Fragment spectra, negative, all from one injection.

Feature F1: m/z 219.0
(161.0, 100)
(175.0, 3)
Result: [M-H]- of C8H6Cl2O3; best candidate, uncertain: 2,4-Dichlorophenoxyacetic acid, O=C(O)COc1ccc(Cl)cc1Cl. Eluted at 19.1 min. Energy setting: 35.

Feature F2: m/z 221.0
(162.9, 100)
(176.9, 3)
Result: Composition C8H5Cl2O3-; not identified further. The selected precursor is its M+2 isotope peak. Eluted at 19.0 min. Energy setting: 35.

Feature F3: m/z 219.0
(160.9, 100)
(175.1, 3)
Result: Tentative composition C8H5Cl2O3-. This scan alone may not settle the call. Eluted at 19.0 min. Energy setting: 35.

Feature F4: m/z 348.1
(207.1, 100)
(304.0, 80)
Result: Tentatively Ampicillin, CC1(C)SC2C(NC(=O)C(N)c3ccccc3)C(=O)N2C1C(=O)O or a related isomer (C16H19N3O4S, [M-H]-). This scan alone may not settle the call. Eluted at 19.0 min. Energy setting: 35.
Candidates for C16H19N3O4S [M-H]-, with the chance of each: 0.68 Ampicillin, CC1(C)SC2C(NC(=O)C(N)c3ccccc3)C(=O)N2C1C(=O)O; 0.03 Penicillin T, CC1(C)SC2C(NC(=O)Cc3ccc(N)cc3)C(=O)N2C1C(=O)O; 0.29 not listed

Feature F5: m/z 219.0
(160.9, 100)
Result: Tentative composition C8H5Cl2O3-. Eluted at 19.0 min. Energy setting: 35.

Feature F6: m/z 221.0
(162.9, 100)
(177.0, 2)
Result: Tentative composition C8H5Cl2O3-. The selected precursor is its M+2 isotope peak. Eluted at 19.0 min. Energy setting: 35.

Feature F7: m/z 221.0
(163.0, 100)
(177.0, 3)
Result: Composition C8H5Cl2O3-; not identified further. The selected precursor is its M+2 isotope peak. Eluted at 18.9 min. Energy setting: 35.

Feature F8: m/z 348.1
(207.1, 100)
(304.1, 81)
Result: Tentatively Ampicillin, CC1(C)SC2C(NC(=O)C(N)c3ccccc3)C(=O)N2C1C(=O)O or a related isomer (C16H19N3O4S, [M-H]-). This scan alone may not settle the call. Eluted at 19.1 min. Energy setting: 35.
Candidates for C16H19N3O4S [M-H]-, with the chance of each: 0.68 Ampicillin, CC1(C)SC2C(NC(=O)C(N)c3ccccc3)C(=O)N2C1C(=O)O; 0.03 Penicillin T, CC1(C)SC2C(NC(=O)Cc3ccc(N)cc3)C(=O)N2C1C(=O)O; 0.29 not listed

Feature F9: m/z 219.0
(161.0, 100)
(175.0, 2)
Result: Composition C8H5Cl2O3-; not identified further. Eluted at 19.1 min. Energy setting: 35.

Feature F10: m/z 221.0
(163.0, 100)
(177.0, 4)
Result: Composition C8H5Cl2O3-; not identified further. The selected precursor is its M+2 isotope peak. Eluted at 18.9 min. Energy setting: 35.

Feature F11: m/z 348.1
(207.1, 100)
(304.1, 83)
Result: Tentatively Ampicillin, CC1(C)SC2C(NC(=O)C(N)c3ccccc3)C(=O)N2C1C(=O)O or a related isomer (C16H19N3O4S, [M-H]-). Eluted at 19.0 min. Energy setting: 35.
Candidates for C16H19N3O4S [M-H]-, with the chance of each: 0.32 Ampicillin, CC1(C)SC2C(NC(=O)C(N)c3ccccc3)C(=O)N2C1C(=O)O; 0.08 Penicillin T, CC1(C)SC2C(NC(=O)Cc3ccc(N)cc3)C(=O)N2C1C(=O)O; 0.60 not listed

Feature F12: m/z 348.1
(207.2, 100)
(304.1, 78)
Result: Tentative composition C16H18N3O4S-. This scan alone may not settle the call. Eluted at 18.9 min. Energy setting: 35.

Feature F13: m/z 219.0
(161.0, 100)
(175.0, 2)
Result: Tentative composition C8H5Cl2O3-. This scan alone may not settle the call. Eluted at 18.9 min. Energy setting: 35.

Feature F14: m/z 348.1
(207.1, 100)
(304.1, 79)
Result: Tentatively Ampicillin, CC1(C)SC2C(NC(=O)C(N)c3ccccc3)C(=O)N2C1C(=O)O or a related isomer (C16H19N3O4S, [M-H]-). This scan alone may not settle the call. Eluted at 18.9 min. Energy setting: 35.
Candidates for C16H19N3O4S [M-H]-, with the chance of each: 0.56 Ampicillin, CC1(C)SC2C(NC(=O)C(N)c3ccccc3)C(=O)N2C1C(=O)O; 0.06 CC1(C)SC2CN(NC(=O)Cc3ccccc3)C(=O)N2C1C(=O)O; 0.06 Penicillin T, CC1(C)SC2C(NC(=O)Cc3ccc(N)cc3)C(=O)N2C1C(=O)O; 0.04 cephradine, CC1=C(C(=O)O)N2C(=O)C(NC(=O)C(N)C3=CCC=CC3)C2SC1; 0.28 not listed

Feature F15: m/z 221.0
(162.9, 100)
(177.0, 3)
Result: Composition C8H5Cl2O3-; not identified further. The selected precursor is its M+2 isotope peak. Eluted at 19.1 min. Energy setting: 35.

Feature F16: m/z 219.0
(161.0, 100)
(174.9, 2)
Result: Tentative composition C8H5Cl2O3-. This scan alone may not settle the call. Eluted at 18.9 min. Energy setting: 35.

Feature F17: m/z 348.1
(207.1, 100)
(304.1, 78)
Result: Tentatively Ampicillin, CC1(C)SC2C(NC(=O)C(N)c3ccccc3)C(=O)N2C1C(=O)O or a related isomer (C16H19N3O4S, [M-H]-). This scan alone may not settle the call. Eluted at 19.1 min. Energy setting: 35.
Candidates for C16H19N3O4S [M-H]-, with the chance of each: 0.68 Ampicillin, CC1(C)SC2C(NC(=O)C(N)c3ccccc3)C(=O)N2C1C(=O)O; 0.03 Penicillin T, CC1(C)SC2C(NC(=O)Cc3ccc(N)cc3)C(=O)N2C1C(=O)O; 0.29 not listed

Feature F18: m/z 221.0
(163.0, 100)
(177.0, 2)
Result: Tentative composition C8H5Cl2O3-. The selected precursor is its M+2 isotope peak. Eluted at 19.1 min. Energy setting: 35.

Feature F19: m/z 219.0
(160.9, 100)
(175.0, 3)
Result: Composition C8H5Cl2O3-; not identified further. This scan alone may not settle the call. Eluted at 19.0 min. Energy setting: 35.

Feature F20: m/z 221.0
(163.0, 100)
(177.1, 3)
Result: Composition C8H5Cl2O3-; not identified further. The selected precursor is its M+2 isotope peak. Eluted at 18.9 min. Energy setting: 35.

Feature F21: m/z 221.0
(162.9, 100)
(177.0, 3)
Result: Composition C8H5Cl2O3-; not identified further. The selected precursor is its M+2 isotope peak. Eluted at 18.9 min. Energy setting: 35.

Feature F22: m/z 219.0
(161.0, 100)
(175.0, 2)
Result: Tentative composition C8H5Cl2O3-. Eluted at 19.1 min. Energy setting: 35.

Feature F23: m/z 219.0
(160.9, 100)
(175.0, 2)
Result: Tentative composition C8H5Cl2O3-. Eluted at 18.9 min. Energy setting: 35.

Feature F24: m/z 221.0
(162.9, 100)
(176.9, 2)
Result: Tentative composition C8H5Cl2O3-. The selected precursor is its M+2 isotope peak. Eluted at 19.0 min. Energy setting: 35.

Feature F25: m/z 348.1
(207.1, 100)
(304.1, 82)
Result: Tentatively Ampicillin, CC1(C)SC2C(NC(=O)C(N)c3ccccc3)C(=O)N2C1C(=O)O or a related isomer (C16H19N3O4S, [M-H]-). This scan alone may not settle the call. Eluted at 19.1 min. Energy setting: 35.
Candidates for C16H19N3O4S [M-H]-, with the chance of each: 0.68 Ampicillin, CC1(C)SC2C(NC(=O)C(N)c3ccccc3)C(=O)N2C1C(=O)O; 0.03 Penicillin T, CC1(C)SC2C(NC(=O)Cc3ccc(N)cc3)C(=O)N2C1C(=O)O; 0.29 not listed

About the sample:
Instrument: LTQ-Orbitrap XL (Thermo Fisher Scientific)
This injection: blank or medium control
Data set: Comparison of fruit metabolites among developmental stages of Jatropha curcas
